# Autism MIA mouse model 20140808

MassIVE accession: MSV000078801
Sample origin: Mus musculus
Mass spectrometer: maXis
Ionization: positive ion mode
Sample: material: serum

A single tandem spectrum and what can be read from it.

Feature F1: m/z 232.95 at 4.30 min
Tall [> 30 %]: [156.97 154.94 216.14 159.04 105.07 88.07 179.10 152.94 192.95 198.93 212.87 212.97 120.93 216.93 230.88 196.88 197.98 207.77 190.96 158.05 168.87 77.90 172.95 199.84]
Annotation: Likely inorganic or metal-containing ion. (p = 0.65)
